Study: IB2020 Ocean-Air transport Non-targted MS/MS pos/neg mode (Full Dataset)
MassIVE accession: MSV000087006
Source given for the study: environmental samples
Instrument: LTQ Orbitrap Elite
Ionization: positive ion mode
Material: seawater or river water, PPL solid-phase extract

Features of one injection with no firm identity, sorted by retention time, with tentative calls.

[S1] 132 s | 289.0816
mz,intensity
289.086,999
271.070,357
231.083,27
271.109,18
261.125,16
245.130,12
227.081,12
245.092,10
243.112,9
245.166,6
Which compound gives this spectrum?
Losses from the precursor: H2O to 271.070. Formula candidates: C14H13N2O5+ (38% of fragment height). The first would be C14H12N2O5 as [M+H]+. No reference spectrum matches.

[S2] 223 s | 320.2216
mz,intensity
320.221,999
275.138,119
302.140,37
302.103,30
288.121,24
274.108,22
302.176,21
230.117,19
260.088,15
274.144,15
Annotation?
Best ion formula, uncertain: C19H30NO3+.

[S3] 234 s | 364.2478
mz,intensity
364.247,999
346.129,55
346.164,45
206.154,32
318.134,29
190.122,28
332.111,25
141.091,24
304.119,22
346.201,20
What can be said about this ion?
The ion is C21H34NO4+. A better scan would help confirm this.

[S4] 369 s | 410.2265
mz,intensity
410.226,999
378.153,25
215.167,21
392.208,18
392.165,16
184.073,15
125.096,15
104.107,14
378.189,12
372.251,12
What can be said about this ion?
Small ions: 125.096 C8H13O+, 104.107 C5H14NO+. Commonly read as 104.107 (choline), though other structures fit. Formula: undetermined. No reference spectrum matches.

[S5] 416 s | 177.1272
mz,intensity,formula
177.127,999,precursor
159.080,34,
149.096,25,C10H13O+ (C2H4 lost)
159.116,15,C12H15+ (H2O lost)
131.085,13,C10H11+ (C2H6O lost)
135.080,13,C9H11O+ (C3H6 lost)
149.059,9,
121.101,9,C9H13+ (C3H4O lost)
121.064,8,C8H9O+ (C4H8 lost)
107.085,7,C8H11+ (C4H6O lost)
What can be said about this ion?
The ion is C12H17O+. (p = 1.00)

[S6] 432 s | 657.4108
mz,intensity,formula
156.101,999,C8H14NO2+
639.398,76,C37H55N2O7+ (H2O lost)
516.324,66,
244.153,40,C12H22NO4+
595.405,40,
121.064,34,
328.188,31,
625.256,29,
466.290,28,
146.155,23,
What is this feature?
Best ion formula, uncertain: C37H57N2O8+. (p = 0.54)

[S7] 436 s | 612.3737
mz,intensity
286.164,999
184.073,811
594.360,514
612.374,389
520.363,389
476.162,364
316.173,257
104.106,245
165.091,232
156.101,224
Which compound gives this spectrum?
Losses from the precursor: H2O to 594.360. Small ions: 165.091 C10H13O2+, 156.101 C8H14NO2+, 104.106 C5H14NO+. Commonly read as 104.106 (choline), though other structures fit. Formula: undetermined. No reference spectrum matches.

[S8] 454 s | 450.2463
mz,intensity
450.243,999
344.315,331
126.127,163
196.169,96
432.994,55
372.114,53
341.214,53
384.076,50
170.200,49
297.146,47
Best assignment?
Best ion formula, uncertain: C22H37NNaO7+. Another ion of the same compound would help confirm this.

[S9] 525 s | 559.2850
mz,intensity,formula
139.015,999,C3H8O4P+
359.257,368,C23H35O3+
213.051,259,C6H14O6P+
195.041,145,C6H12O5P+
131.085,143,C10H11+
93.069,127,C7H9+
145.100,124,C11H13+
201.034,113,C5H14O4PS+
107.085,111,C8H11+
95.085,106,C7H11+
What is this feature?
Best ion formula, uncertain: C28H48O7PS+. (p = 0.85)

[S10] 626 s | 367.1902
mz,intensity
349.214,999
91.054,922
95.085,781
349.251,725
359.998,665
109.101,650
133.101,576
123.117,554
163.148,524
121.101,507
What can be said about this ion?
Small ions: 133.101 C10H13+, 123.117 C9H15+, 121.101 C9H13+, 109.101 C8H13+, 95.085 C7H11+, 91.054 C7H7+. Commonly read as 91.054 (benzyl or tropylium), though other structures fit. Formula: undetermined. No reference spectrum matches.
